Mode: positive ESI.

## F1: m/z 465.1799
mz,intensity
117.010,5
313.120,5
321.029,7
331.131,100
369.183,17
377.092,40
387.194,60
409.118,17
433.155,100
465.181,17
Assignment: Neutral losses: CH4O to 433.155, C4H8 to 409.118. Formula candidates: C20H35O8P2+ (score 0.79, explains 100%). The first would be C20H34O8P2 as [M+H]+. Under C20H35O8P2+: assigned ions: 433.155 C19H31O7P2+, 409.118 C16H27O8P2+, 377.092 C15H23O7P2+, 369.183 C19H30O5P+, 321.029 C11H15O7P2+, 313.120 C15H22O5P+. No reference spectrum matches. Observed at 265 s.

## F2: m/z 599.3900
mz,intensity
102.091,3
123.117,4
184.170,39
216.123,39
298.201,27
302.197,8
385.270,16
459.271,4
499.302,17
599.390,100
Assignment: Formula candidates: C31H55N2O9+ (score 0.66, explains 98%). Under C31H55N2O9+: fragment formulas: 499.302 C25H43N2O8+, 459.271 C22H39N2O8+, 385.270 C20H37N2O5+, 302.197 C15H28NO5+, 298.201 C16H28NO4+, 216.123 C10H18NO4+, 184.170 C11H22NO+, 123.117 C9H15+, 102.091 C5H12NO+. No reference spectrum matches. Observed at 268 s.

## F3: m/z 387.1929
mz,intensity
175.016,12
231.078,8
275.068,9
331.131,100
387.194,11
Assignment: Tentative composition C22H23N6O+. Another ion of the same compound would help confirm this. Estimated probability 0.51. Observed at 270 s.
Peak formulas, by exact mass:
331.131 = C18H15N6O+ loss of C4H8
387.194 = precursor

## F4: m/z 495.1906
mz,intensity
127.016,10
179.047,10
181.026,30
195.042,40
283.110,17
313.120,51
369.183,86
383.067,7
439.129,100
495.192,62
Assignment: Neutral losses: C4H8 to 439.129. Formula candidates: C21H37O9P2+ (score 0.84, explains 100%). The first would be C21H36O9P2 as [M+H]+. Under C21H37O9P2+: fragments: 439.129 C17H29O9P2+, 383.067 C13H21O9P2+, 369.183 C19H30O5P+, 313.120 C15H22O5P+, 283.110 C14H20O4P+, 195.042 C6H12O5P+, 181.026 C5H10O5P+, 179.047 C6H12O4P+, 127.016 C2H8O4P+. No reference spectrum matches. Observed at 271 s.

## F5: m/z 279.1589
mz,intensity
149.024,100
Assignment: Tentatively Dibutyl phthalate, CCCCOC(=O)c1ccccc1C(=O)OCCCC or a related isomer (C16H22O4, [M+H]+). Class: Benzene and substituted derivatives. Estimated probability 0.52. Observed at 273 s.
Peak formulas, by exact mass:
149.024 = C8H5O3+ loss of C8H18O
Chance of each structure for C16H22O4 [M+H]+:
Dibutyl phthalate, CCCCOC(=O)c1ccccc1C(=O)OCCCC: 52%
Diisobutyl phthalate, CC(C)COC(=O)c1ccccc1C(=O)OCC(C)C: 7%
MEHP, CCCCC(CC)COC(=O)c1ccccc1C(=O)O: 5%
not listed: 36%

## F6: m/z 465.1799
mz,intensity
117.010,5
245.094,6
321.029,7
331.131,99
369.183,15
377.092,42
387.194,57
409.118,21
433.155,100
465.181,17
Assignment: Neutral losses: CH4O to 433.155, C4H8 to 409.118. Formula candidates: C20H35O8P2+ (score 0.77, explains 100%). The first would be C20H34O8P2 as [M+H]+. Under C20H35O8P2+: fragment formulas: 433.155 C19H31O7P2+, 409.118 C16H27O8P2+, 377.092 C15H23O7P2+, 369.183 C19H30O5P+, 321.029 C11H15O7P2+, 245.094 C11H18O4P+. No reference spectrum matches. Observed at 276 s.

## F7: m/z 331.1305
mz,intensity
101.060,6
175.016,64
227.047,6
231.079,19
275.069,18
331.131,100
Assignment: Tentative composition C15H24O6P+. Estimated probability 0.50. Observed at 276 s.
Peak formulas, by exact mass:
101.060 = C5H9O2+
175.016 = C6H8O4P+ loss of C9H16O2
227.047 = C10H12O4P+ loss of C5H12O2
231.079 = C10H16O4P+ loss of C5H8O2
275.069 = C11H16O6P+ loss of C4H8
331.131 = precursor
Chance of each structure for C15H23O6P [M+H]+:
CCCCOP(=O)(OCC1(CO)COC1)Oc1ccccc1 (in silico): 15%
not listed: 85%

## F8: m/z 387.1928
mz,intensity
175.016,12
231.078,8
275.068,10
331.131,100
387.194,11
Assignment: Tentative composition C22H23N6O+. Another ion of the same compound would help confirm this. Estimated probability 0.58. Observed at 281 s.
Peak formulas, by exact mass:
331.131 = C18H15N6O+ loss of C4H8
387.194 = precursor

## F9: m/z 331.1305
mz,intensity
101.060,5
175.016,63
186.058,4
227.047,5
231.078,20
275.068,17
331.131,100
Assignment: Tentative composition C15H24O6P+. Estimated probability 0.50. Observed at 284 s.
Peak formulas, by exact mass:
101.060 = C5H9O2+
175.016 = C6H8O4P+ loss of C9H16O2
227.047 = C10H12O4P+ loss of C5H12O2
231.078 = C10H16O4P+ loss of C5H8O2
275.068 = C11H16O6P+ loss of C4H8
331.131 = precursor
Chance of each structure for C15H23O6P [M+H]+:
CCCCOP(=O)(OCC1(CO)COC1)Oc1ccccc1 (in silico): 15%
not listed: 85%

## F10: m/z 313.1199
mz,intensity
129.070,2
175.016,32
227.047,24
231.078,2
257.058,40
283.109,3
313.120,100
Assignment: Neutral losses: C4H8 to 257.058. Formula candidates: C15H22O5P+ (score 0.57, explains 87%); C16H22ClO4+ (score 0.17, explains 87%). The first would be C15H21O5P as [M+H]+. Under C15H22O5P+: assigned ions: 283.109 C14H20O4P+, 257.058 C11H14O5P+, 231.078 C10H16O4P+, 227.047 C10H12O4P+, 175.016 C6H8O4P+, 129.070 C10H9+. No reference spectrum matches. Observed at 288 s.

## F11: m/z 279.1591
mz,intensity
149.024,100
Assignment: Tentatively Dibutyl phthalate, CCCCOC(=O)c1ccccc1C(=O)OCCCC or a related isomer (C16H22O4, [M+H]+). Class: Benzene and substituted derivatives. Estimated probability 0.52. Observed at 290 s.
Peak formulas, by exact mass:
149.024 = C8H5O3+ loss of C8H18O
Chance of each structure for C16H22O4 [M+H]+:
Dibutyl phthalate, CCCCOC(=O)c1ccccc1C(=O)OCCCC: 52%
Diisobutyl phthalate, CC(C)COC(=O)c1ccccc1C(=O)OCC(C)C: 7%
MEHP, CCCCC(CC)COC(=O)c1ccccc1C(=O)O: 5%
not listed: 36%

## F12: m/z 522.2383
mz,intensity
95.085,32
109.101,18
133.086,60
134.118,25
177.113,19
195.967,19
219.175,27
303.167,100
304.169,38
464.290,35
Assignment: Tentative composition C32H32N3O4+. A better scan would help confirm this. Observed at 291 s.

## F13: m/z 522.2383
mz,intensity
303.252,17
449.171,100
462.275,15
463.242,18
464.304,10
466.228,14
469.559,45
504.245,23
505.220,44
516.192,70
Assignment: Tentative composition C32H32N3O4+. A better scan would help confirm this. Observed at 292 s.

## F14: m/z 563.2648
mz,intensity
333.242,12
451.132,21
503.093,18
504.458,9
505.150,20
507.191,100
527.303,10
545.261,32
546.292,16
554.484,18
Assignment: Tentative composition C34H35N4O4+. Another ion of the same compound would help confirm this. Much of the strong signal is not assigned to this ion. Observed at 293 s.

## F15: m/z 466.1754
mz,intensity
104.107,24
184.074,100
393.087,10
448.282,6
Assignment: By mass alone: 104.107 C5H14NO+. Often a marker: 104.107 (choline); isomers are possible. Formula candidates: C19H34NO8P2+ (score 0.10, explains 78%). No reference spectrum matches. Observed at 297 s.

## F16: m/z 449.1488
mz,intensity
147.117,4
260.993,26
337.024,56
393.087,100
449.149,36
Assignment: Neutral losses: C4H8 to 393.087. Formula candidates: C19H31O8P2+ (score 0.30, explains 100%). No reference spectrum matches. Observed at 299 s.

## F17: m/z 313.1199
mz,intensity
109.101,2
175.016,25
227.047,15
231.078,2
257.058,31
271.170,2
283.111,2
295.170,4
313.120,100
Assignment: Neutral losses: C4H8 to 257.058. Formula candidates: C15H22O5P+ (score 0.51, explains 61%); C16H22ClO4+ (score 0.34, explains 61%). The first would be C15H21O5P as [M+H]+. Under C15H22O5P+: fragments: 257.058 C11H14O5P+, 231.078 C10H16O4P+, 227.047 C10H12O4P+, 175.016 C6H8O4P+, 109.101 C8H13+. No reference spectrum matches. Observed at 300 s.

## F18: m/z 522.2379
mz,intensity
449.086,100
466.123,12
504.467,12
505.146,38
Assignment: Tentative composition C32H32N3O4+. A better scan would help confirm this. Much of the strong signal is not assigned to this ion. Observed at 304 s.

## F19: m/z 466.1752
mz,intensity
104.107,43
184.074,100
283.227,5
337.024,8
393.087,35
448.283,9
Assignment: By mass alone: 104.107 C5H14NO+. Often a marker: 104.107 (choline); isomers are possible. Formula candidates: C19H34NO8P2+ (score 0.22, explains 89%). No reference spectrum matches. Observed at 306 s.

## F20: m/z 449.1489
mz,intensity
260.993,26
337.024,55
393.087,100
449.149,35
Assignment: Neutral losses: C4H8 to 393.087. Formula candidates: C19H31O8P2+ (score 0.24, explains 100%). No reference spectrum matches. Observed at 308 s.

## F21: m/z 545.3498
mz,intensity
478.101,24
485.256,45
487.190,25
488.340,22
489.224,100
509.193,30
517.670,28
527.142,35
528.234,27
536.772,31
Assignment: Tentative composition C31H50N2O4P+. Another ion of the same compound would help confirm this. Much of the strong signal is not assigned to this ion. Observed at 312 s.

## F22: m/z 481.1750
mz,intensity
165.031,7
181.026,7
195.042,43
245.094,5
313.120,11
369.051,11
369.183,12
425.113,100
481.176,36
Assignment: Neutral losses: C4H8 to 425.113. Formula candidates: C20H35O9P2+ (score 0.32, explains 100%); C25H31NaO6P+ (score 0.12, explains 100%). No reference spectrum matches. Observed at 313 s.

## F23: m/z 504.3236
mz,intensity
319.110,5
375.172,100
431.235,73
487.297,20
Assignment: Tentative composition C29H47NO4P+. Estimated probability 0.59. Observed at 316 s.
Peak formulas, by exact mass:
319.110 = C17H20O4P+ loss of C12H27N
375.172 = C21H28O4P+ loss of C8H19N
431.235 = C25H36O4P+ loss of C4H11N
487.297 = C29H44O4P+ loss of NH3
Chance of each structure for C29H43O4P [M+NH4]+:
CC(C)(C)c1cc2c(c(C(C)(C)C)c1)OP(=O)(O)Oc1c(cc(C(C)(C)C)cc1C(C)(C)C)C2: 47%
not listed: 53%

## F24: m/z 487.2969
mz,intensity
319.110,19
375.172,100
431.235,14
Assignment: [M+H]+ of C29H43O4P; best candidate, uncertain: CC(C)(C)c1cc2c(c(C(C)(C)C)c1)OP(=O)(O)Oc1c(cc(C(C)(C)C)cc1C(C)(C)C)C2. Class: Organic phosphoric acids and derivatives. Estimated probability 0.54. Observed at 317 s.
Peak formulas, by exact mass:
319.110 = C17H20O4P+ loss of C12H24
375.172 = C21H28O4P+ loss of C8H16
431.235 = C25H36O4P+ loss of C4H8
Chance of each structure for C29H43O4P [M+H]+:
CC(C)(C)c1cc2c(c(C(C)(C)C)c1)OP(=O)(O)Oc1c(cc(C(C)(C)C)cc1C(C)(C)C)C2: 54%
CC(C)(C)c1ccc2c(C(C)(C)C)c1Cc1c(C(C)(C)C)ccc(c1C(C)(C)C)OP(=O)(O)O2: 4%
COP1(=O)Oc2c(cc(C(C)(C)C)cc2C(C)(C)C)-c2cc(C(C)(C)C)cc(C(C)(C)C)c2O1: 4%
CC(C)(C)c1cc2c(c(C(C)(C)C)c1)Cc1c(cc(C(C)(C)C)cc1C(C)(C)C)OP(=O)(O)O2: 4%
not listed: 34%

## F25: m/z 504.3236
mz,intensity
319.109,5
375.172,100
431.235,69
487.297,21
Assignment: Tentative composition C29H47NO4P+. Estimated probability 0.59. Observed at 325 s.
Peak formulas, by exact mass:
319.109 = C17H20O4P+ loss of C12H27N
375.172 = C21H28O4P+ loss of C8H19N
431.235 = C25H36O4P+ loss of C4H11N
487.297 = C29H44O4P+ loss of NH3
Chance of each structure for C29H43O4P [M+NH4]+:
CC(C)(C)c1cc2c(c(C(C)(C)C)c1)OP(=O)(O)Oc1c(cc(C(C)(C)C)cc1C(C)(C)C)C2: 47%
not listed: 53%

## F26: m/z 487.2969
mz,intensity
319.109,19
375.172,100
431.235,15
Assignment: [M+H]+ of C29H43O4P; best candidate, uncertain: CC(C)(C)c1cc2c(c(C(C)(C)C)c1)OP(=O)(O)Oc1c(cc(C(C)(C)C)cc1C(C)(C)C)C2. Class: Organic phosphoric acids and derivatives. Estimated probability 0.54. Observed at 326 s.
Peak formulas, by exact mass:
319.109 = C17H20O4P+ loss of C12H24
375.172 = C21H28O4P+ loss of C8H16
431.235 = C25H36O4P+ loss of C4H8
Chance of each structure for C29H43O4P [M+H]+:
CC(C)(C)c1cc2c(c(C(C)(C)C)c1)OP(=O)(O)Oc1c(cc(C(C)(C)C)cc1C(C)(C)C)C2: 54%
CC(C)(C)c1ccc2c(C(C)(C)C)c1Cc1c(C(C)(C)C)ccc(c1C(C)(C)C)OP(=O)(O)O2: 4%
COP1(=O)Oc2c(cc(C(C)(C)C)cc2C(C)(C)C)-c2cc(C(C)(C)C)cc(C(C)(C)C)c2O1: 4%
CC(C)(C)c1cc2c(c(C(C)(C)C)c1)Cc1c(cc(C(C)(C)C)cc1C(C)(C)C)OP(=O)(O)O2: 4%
not listed: 34%

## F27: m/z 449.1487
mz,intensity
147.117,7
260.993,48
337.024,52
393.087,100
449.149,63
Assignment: Neutral losses: C4H8 to 393.087. By mass alone: 147.117 C11H15+. Formula candidates: C19H31O8P2+ (score 0.42, explains 100%); C24H27NaO5P+ (score 0.10, explains 100%). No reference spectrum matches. Observed at 330 s.

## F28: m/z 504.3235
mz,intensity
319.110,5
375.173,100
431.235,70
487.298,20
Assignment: Tentative composition C29H47NO4P+. Estimated probability 0.59. Observed at 336 s.
Peak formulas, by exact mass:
319.110 = C17H20O4P+ loss of C12H27N
375.173 = C21H28O4P+ loss of C8H19N
431.235 = C25H36O4P+ loss of C4H11N
487.298 = C29H44O4P+ loss of NH3
Chance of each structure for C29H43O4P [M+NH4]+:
CC(C)(C)c1cc2c(c(C(C)(C)C)c1)OP(=O)(O)Oc1c(cc(C(C)(C)C)cc1C(C)(C)C)C2: 47%
not listed: 53%

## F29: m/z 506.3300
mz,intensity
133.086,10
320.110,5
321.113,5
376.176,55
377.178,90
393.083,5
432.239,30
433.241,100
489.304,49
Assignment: Tentative composition C29H47NO4P+. What was isolated is the M+2 isotope of that ion. Observed at 345 s.

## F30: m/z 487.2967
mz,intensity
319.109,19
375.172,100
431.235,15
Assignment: [M+H]+ of C29H43O4P; best candidate, uncertain: CC(C)(C)c1cc2c(c(C(C)(C)C)c1)OP(=O)(O)Oc1c(cc(C(C)(C)C)cc1C(C)(C)C)C2. Class: Organic phosphoric acids and derivatives. Estimated probability 0.54. Observed at 347 s.
Peak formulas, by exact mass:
319.109 = C17H20O4P+ loss of C12H24
375.172 = C21H28O4P+ loss of C8H16
431.235 = C25H36O4P+ loss of C4H8
Chance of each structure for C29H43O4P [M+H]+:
CC(C)(C)c1cc2c(c(C(C)(C)C)c1)OP(=O)(O)Oc1c(cc(C(C)(C)C)cc1C(C)(C)C)C2: 54%
CC(C)(C)c1ccc2c(C(C)(C)C)c1Cc1c(C(C)(C)C)ccc(c1C(C)(C)C)OP(=O)(O)O2: 4%
COP1(=O)Oc2c(cc(C(C)(C)C)cc2C(C)(C)C)-c2cc(C(C)(C)C)cc(C(C)(C)C)c2O1: 4%
CC(C)(C)c1cc2c(c(C(C)(C)C)c1)Cc1c(cc(C(C)(C)C)cc1C(C)(C)C)OP(=O)(O)O2: 4%
not listed: 34%

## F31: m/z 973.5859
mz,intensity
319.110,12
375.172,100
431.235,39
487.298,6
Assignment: Tentative composition C58H87O8P2+. Estimated probability 0.83. Observed at 350 s.
Peak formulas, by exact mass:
319.110 = C17H20O4P+
375.172 = C21H28O4P+
431.235 = C25H36O4P+
487.298 = C29H44O4P+
Chance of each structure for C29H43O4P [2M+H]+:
CC(C)(C)c1cc2c(c(C(C)(C)C)c1)OP(=O)(O)Oc1c(cc(C(C)(C)C)cc1C(C)(C)C)C2: 30%
not listed: 70%

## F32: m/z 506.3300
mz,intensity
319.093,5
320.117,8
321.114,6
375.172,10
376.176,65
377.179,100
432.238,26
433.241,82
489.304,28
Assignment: Tentative composition C29H47NO4P+. What was isolated is the M+2 isotope of that ion. Observed at 353 s.

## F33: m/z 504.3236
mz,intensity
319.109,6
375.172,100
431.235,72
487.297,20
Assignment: Tentative composition C29H47NO4P+. Estimated probability 0.59. Observed at 354 s.
Peak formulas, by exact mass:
319.109 = C17H20O4P+ loss of C12H27N
375.172 = C21H28O4P+ loss of C8H19N
431.235 = C25H36O4P+ loss of C4H11N
487.297 = C29H44O4P+ loss of NH3
Chance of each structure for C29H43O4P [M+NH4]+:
CC(C)(C)c1cc2c(c(C(C)(C)C)c1)OP(=O)(O)Oc1c(cc(C(C)(C)C)cc1C(C)(C)C)C2: 47%
not listed: 53%

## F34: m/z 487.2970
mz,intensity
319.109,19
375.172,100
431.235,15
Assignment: [M+H]+ of C29H43O4P; best candidate, uncertain: CC(C)(C)c1cc2c(c(C(C)(C)C)c1)OP(=O)(O)Oc1c(cc(C(C)(C)C)cc1C(C)(C)C)C2. Class: Organic phosphoric acids and derivatives. Estimated probability 0.54. Observed at 355 s.
Peak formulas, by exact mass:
319.109 = C17H20O4P+ loss of C12H24
375.172 = C21H28O4P+ loss of C8H16
431.235 = C25H36O4P+ loss of C4H8
Chance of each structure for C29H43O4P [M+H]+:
CC(C)(C)c1cc2c(c(C(C)(C)C)c1)OP(=O)(O)Oc1c(cc(C(C)(C)C)cc1C(C)(C)C)C2: 54%
CC(C)(C)c1ccc2c(C(C)(C)C)c1Cc1c(C(C)(C)C)ccc(c1C(C)(C)C)OP(=O)(O)O2: 4%
COP1(=O)Oc2c(cc(C(C)(C)C)cc2C(C)(C)C)-c2cc(C(C)(C)C)cc(C(C)(C)C)c2O1: 4%
CC(C)(C)c1cc2c(c(C(C)(C)C)c1)Cc1c(cc(C(C)(C)C)cc1C(C)(C)C)OP(=O)(O)O2: 4%
not listed: 34%

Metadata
MS platform: LTQ Velos ETD
Study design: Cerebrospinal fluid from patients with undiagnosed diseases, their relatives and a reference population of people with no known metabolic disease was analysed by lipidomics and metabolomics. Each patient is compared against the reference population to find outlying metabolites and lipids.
Method: LC-MS/MS lipidomics, positive mode
Run type: pooled QC
Project: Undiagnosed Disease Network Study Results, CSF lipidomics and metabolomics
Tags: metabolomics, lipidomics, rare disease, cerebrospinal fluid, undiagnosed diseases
